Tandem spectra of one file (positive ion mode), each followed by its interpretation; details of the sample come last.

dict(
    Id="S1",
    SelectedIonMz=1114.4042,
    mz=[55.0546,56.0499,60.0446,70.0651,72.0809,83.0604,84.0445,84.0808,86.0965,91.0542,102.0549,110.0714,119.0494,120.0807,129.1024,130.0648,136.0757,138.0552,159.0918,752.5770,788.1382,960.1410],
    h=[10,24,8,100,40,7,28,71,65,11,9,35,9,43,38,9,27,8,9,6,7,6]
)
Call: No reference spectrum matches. No confident formula. Fragments with one fitting formula: 159.0918 C10H11N2+, 138.0552 C7H8NO2+, 130.0648 C9H8N+, 110.0714 C5H8N3+, 102.0549 C4H8NO2+, 91.0542 C7H7+, 86.0965 C5H12N+, 84.0808 C5H10N+, 84.0445 C4H6NO+, 83.0604 C4H7N2+, 72.0809 C4H10N+, 70.0651 C4H8N+, 60.0446 C2H6NO+, 56.0499 C3H6N+, 55.0546 C4H7+. Possible markers: 110.0714 (histidine immonium), 86.0965 (leucine or isoleucine immonium), 84.0808 (lysine or pipecolate immonium). RT 345 s.

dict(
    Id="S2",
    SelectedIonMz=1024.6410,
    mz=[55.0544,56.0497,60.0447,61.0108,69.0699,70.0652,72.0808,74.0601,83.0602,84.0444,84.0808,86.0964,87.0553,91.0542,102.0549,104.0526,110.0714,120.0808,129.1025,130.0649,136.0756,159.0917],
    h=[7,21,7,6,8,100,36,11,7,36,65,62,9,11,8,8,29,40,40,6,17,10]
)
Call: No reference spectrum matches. No confident formula. Fragments with one fitting formula: 159.0917 C10H11N2+, 130.0649 C9H8N+, 102.0549 C4H8NO2+, 91.0542 C7H7+, 87.0553 C3H7N2O+, 86.0964 C5H12N+, 84.0808 C5H10N+, 84.0444 C4H6NO+, 83.0602 C4H7N2+, 74.0601 C3H8NO+, 72.0808 C4H10N+, 70.0652 C4H8N+, 69.0699 C5H9+, 60.0447 C2H6NO+, 56.0497 C3H6N+, 55.0544 C4H7+. Possible markers: 86.0964 (leucine or isoleucine immonium), 84.0808 (lysine or pipecolate immonium), 84.0444 (glutamate or glutamine fragment). RT 345 s.

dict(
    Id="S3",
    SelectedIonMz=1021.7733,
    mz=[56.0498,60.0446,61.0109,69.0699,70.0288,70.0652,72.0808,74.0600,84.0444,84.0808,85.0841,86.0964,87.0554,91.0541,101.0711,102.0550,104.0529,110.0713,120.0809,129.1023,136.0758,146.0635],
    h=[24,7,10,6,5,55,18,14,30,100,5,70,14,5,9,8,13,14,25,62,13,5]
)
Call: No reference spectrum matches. No confident formula. Fragments with one fitting formula: 110.0713 C5H8N3+, 102.0550 C4H8NO2+, 101.0711 C4H9N2O+, 91.0541 C7H7+, 87.0554 C3H7N2O+, 86.0964 C5H12N+, 84.0808 C5H10N+, 84.0444 C4H6NO+, 74.0600 C3H8NO+, 72.0808 C4H10N+, 70.0652 C4H8N+, 69.0699 C5H9+, 60.0446 C2H6NO+, 56.0498 C3H6N+. Possible markers: 86.0964 (leucine or isoleucine immonium), 84.0808 (lysine or pipecolate immonium), 84.0444 (glutamate or glutamine fragment). RT 345 s.

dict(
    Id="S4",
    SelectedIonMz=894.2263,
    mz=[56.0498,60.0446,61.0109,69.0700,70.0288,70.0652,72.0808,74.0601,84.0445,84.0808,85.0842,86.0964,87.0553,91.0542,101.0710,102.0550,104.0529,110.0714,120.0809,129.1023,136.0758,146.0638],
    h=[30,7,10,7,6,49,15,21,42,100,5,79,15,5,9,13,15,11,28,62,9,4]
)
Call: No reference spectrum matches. No confident formula. Fragments with one fitting formula: 110.0714 C5H8N3+, 102.0550 C4H8NO2+, 101.0710 C4H9N2O+, 87.0553 C3H7N2O+, 86.0964 C5H12N+, 84.0808 C5H10N+, 84.0445 C4H6NO+, 74.0601 C3H8NO+, 72.0808 C4H10N+, 70.0652 C4H8N+, 70.0288 C3H4NO+, 69.0700 C5H9+, 60.0446 C2H6NO+, 56.0498 C3H6N+. Possible markers: 86.0964 (leucine or isoleucine immonium), 84.0808 (lysine or pipecolate immonium), 84.0445 (glutamate or glutamine fragment). RT 346 s.

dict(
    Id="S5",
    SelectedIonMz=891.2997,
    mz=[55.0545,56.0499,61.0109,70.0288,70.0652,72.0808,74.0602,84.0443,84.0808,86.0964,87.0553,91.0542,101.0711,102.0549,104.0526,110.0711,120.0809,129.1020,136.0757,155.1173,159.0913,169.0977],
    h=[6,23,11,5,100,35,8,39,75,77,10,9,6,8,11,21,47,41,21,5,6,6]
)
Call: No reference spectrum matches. No confident formula. Fragments with one fitting formula: 159.0913 C10H11N2+, 110.0711 C5H8N3+, 102.0549 C4H8NO2+, 101.0711 C4H9N2O+, 91.0542 C7H7+, 87.0553 C3H7N2O+, 86.0964 C5H12N+, 84.0808 C5H10N+, 84.0443 C4H6NO+, 74.0602 C3H8NO+, 72.0808 C4H10N+, 70.0652 C4H8N+, 70.0288 C3H4NO+, 56.0499 C3H6N+, 55.0545 C4H7+. Possible markers: 110.0711 (histidine immonium), 86.0964 (leucine or isoleucine immonium), 84.0808 (lysine or pipecolate immonium). RT 346 s.

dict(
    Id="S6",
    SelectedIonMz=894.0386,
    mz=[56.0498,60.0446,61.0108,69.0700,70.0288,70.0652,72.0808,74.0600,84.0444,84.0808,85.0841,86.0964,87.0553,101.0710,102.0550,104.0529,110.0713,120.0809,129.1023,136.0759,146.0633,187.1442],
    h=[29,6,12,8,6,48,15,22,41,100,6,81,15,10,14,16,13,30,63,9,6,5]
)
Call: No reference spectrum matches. No confident formula. Fragments with one fitting formula: 110.0713 C5H8N3+, 102.0550 C4H8NO2+, 101.0710 C4H9N2O+, 87.0553 C3H7N2O+, 86.0964 C5H12N+, 84.0808 C5H10N+, 84.0444 C4H6NO+, 74.0600 C3H8NO+, 72.0808 C4H10N+, 70.0652 C4H8N+, 70.0288 C3H4NO+, 69.0700 C5H9+, 60.0446 C2H6NO+, 56.0498 C3H6N+. Possible markers: 86.0964 (leucine or isoleucine immonium), 84.0808 (lysine or pipecolate immonium), 84.0444 (glutamate or glutamine fragment). RT 347 s.

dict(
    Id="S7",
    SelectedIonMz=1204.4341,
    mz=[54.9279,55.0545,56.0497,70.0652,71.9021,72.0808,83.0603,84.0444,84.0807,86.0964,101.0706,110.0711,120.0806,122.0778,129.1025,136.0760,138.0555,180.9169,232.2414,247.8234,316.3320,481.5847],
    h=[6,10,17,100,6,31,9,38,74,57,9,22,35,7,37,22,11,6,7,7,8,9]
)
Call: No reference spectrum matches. No confident formula. Fragments with one fitting formula: 138.0555 C7H8NO2+, 110.0711 C5H8N3+, 101.0706 C4H9N2O+, 86.0964 C5H12N+, 84.0807 C5H10N+, 84.0444 C4H6NO+, 83.0603 C4H7N2+, 72.0808 C4H10N+, 70.0652 C4H8N+, 56.0497 C3H6N+, 55.0545 C4H7+. Possible markers: 110.0711 (histidine immonium), 86.0964 (leucine or isoleucine immonium), 84.0807 (lysine or pipecolate immonium). RT 348 s.

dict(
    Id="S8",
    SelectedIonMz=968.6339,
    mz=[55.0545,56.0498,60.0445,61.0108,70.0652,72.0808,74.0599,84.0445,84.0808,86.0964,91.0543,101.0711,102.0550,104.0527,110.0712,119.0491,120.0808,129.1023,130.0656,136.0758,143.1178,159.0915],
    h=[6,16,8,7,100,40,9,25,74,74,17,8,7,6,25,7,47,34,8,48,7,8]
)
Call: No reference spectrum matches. No confident formula. Fragments with one fitting formula: 159.0915 C10H11N2+, 130.0656 C9H8N+, 110.0712 C5H8N3+, 102.0550 C4H8NO2+, 101.0711 C4H9N2O+, 91.0543 C7H7+, 86.0964 C5H12N+, 84.0808 C5H10N+, 84.0445 C4H6NO+, 74.0599 C3H8NO+, 72.0808 C4H10N+, 70.0652 C4H8N+, 60.0445 C2H6NO+, 56.0498 C3H6N+, 55.0545 C4H7+. Possible markers: 110.0712 (histidine immonium), 91.0543 (benzyl or tropylium), 86.0964 (leucine or isoleucine immonium). RT 349 s.

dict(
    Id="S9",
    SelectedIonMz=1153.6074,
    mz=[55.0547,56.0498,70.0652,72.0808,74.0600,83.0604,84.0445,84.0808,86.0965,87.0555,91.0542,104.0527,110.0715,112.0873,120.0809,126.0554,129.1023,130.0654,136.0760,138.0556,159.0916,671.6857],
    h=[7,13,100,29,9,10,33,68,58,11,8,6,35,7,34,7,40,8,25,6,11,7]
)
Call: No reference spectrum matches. No confident formula. Fragments with one fitting formula: 159.0916 C10H11N2+, 138.0556 C7H8NO2+, 130.0654 C9H8N+, 126.0554 C6H8NO2+, 91.0542 C7H7+, 87.0555 C3H7N2O+, 86.0965 C5H12N+, 84.0808 C5H10N+, 84.0445 C4H6NO+, 83.0604 C4H7N2+, 74.0600 C3H8NO+, 72.0808 C4H10N+, 70.0652 C4H8N+, 56.0498 C3H6N+, 55.0547 C4H7+. Possible markers: 86.0965 (leucine or isoleucine immonium), 84.0808 (lysine or pipecolate immonium), 84.0445 (glutamate or glutamine fragment). RT 350 s.

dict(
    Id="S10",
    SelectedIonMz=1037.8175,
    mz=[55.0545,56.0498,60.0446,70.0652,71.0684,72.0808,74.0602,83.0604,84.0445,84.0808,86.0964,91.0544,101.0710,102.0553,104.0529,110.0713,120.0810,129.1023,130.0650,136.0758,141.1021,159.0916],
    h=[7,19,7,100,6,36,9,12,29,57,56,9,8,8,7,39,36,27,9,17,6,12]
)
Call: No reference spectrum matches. No confident formula. Fragments with one fitting formula: 159.0916 C10H11N2+, 130.0650 C9H8N+, 110.0713 C5H8N3+, 102.0553 C4H8NO2+, 101.0710 C4H9N2O+, 91.0544 C7H7+, 86.0964 C5H12N+, 84.0808 C5H10N+, 84.0445 C4H6NO+, 83.0604 C4H7N2+, 74.0602 C3H8NO+, 72.0808 C4H10N+, 70.0652 C4H8N+, 60.0446 C2H6NO+, 56.0498 C3H6N+, 55.0545 C4H7+. Possible markers: 110.0713 (histidine immonium), 86.0964 (leucine or isoleucine immonium), 84.0808 (lysine or pipecolate immonium). RT 351 s.

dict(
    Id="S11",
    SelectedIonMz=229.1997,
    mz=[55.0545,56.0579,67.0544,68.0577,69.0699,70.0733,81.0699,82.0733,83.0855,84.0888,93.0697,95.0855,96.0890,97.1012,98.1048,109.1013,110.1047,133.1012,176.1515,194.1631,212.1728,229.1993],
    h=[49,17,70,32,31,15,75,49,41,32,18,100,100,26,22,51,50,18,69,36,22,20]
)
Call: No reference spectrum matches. No confident formula. Losses from the precursor: NH3 to 212.1728, H2O + NH3 to 194.1631. Fragments with one fitting formula: 97.1012 C7H13+, 83.0855 C6H11+, 69.0699 C5H9+, 55.0545 C4H7+. RT 351 s.

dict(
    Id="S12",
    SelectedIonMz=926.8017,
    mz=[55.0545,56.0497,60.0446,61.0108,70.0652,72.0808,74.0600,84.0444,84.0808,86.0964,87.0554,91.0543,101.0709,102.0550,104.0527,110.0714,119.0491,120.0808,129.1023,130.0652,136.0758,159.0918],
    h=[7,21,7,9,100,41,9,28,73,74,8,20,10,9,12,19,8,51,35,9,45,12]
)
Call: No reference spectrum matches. No confident formula. Fragments with one fitting formula: 159.0918 C10H11N2+, 130.0652 C9H8N+, 102.0550 C4H8NO2+, 101.0709 C4H9N2O+, 91.0543 C7H7+, 87.0554 C3H7N2O+, 86.0964 C5H12N+, 84.0808 C5H10N+, 84.0444 C4H6NO+, 74.0600 C3H8NO+, 72.0808 C4H10N+, 70.0652 C4H8N+, 60.0446 C2H6NO+, 56.0497 C3H6N+, 55.0545 C4H7+. Possible markers: 91.0543 (benzyl or tropylium), 86.0964 (leucine or isoleucine immonium), 84.0808 (lysine or pipecolate immonium). RT 351 s.

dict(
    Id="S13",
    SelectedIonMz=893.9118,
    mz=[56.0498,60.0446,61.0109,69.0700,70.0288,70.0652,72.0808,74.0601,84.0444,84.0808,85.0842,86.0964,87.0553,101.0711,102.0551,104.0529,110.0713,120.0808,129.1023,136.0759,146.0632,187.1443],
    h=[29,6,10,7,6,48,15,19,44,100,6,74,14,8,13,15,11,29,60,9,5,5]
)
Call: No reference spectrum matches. No confident formula. Fragments with one fitting formula: 110.0713 C5H8N3+, 102.0551 C4H8NO2+, 101.0711 C4H9N2O+, 87.0553 C3H7N2O+, 86.0964 C5H12N+, 84.0808 C5H10N+, 84.0444 C4H6NO+, 74.0601 C3H8NO+, 72.0808 C4H10N+, 70.0652 C4H8N+, 70.0288 C3H4NO+, 69.0700 C5H9+, 60.0446 C2H6NO+, 56.0498 C3H6N+. Possible markers: 86.0964 (leucine or isoleucine immonium), 84.0808 (lysine or pipecolate immonium), 84.0444 (glutamate or glutamine fragment). RT 352 s.

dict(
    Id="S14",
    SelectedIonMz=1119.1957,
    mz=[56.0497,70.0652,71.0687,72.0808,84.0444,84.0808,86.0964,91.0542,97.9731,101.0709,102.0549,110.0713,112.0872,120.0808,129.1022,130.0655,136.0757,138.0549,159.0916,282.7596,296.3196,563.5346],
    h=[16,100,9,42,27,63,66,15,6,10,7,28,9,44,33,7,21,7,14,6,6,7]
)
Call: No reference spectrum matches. No confident formula. Fragments with one fitting formula: 159.0916 C10H11N2+, 130.0655 C9H8N+, 110.0713 C5H8N3+, 102.0549 C4H8NO2+, 101.0709 C4H9N2O+, 91.0542 C7H7+, 86.0964 C5H12N+, 84.0808 C5H10N+, 84.0444 C4H6NO+, 72.0808 C4H10N+, 70.0652 C4H8N+, 56.0497 C3H6N+. Possible markers: 110.0713 (histidine immonium), 86.0964 (leucine or isoleucine immonium), 84.0808 (lysine or pipecolate immonium). RT 353 s.

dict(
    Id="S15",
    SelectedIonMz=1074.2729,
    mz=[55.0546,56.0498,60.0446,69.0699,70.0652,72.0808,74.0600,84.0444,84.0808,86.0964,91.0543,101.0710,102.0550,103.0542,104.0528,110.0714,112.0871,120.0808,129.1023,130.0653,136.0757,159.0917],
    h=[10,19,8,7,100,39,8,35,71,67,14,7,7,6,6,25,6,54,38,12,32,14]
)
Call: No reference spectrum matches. No confident formula. Fragments with one fitting formula: 159.0917 C10H11N2+, 130.0653 C9H8N+, 103.0542 C8H7+, 102.0550 C4H8NO2+, 101.0710 C4H9N2O+, 91.0543 C7H7+, 86.0964 C5H12N+, 84.0808 C5H10N+, 84.0444 C4H6NO+, 74.0600 C3H8NO+, 72.0808 C4H10N+, 70.0652 C4H8N+, 69.0699 C5H9+, 60.0446 C2H6NO+, 56.0498 C3H6N+, 55.0546 C4H7+. Possible markers: 86.0964 (leucine or isoleucine immonium), 84.0808 (lysine or pipecolate immonium), 84.0444 (glutamate or glutamine fragment). RT 354 s.

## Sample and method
Organism or sample type: Mus musculus
Mass spectrometer: Q Exactive
Method: Q Exactive
Material: feces
Strain: C57BL/6J
Title: Hyperglycemic Gut Antibiotic Resilience
MassIVE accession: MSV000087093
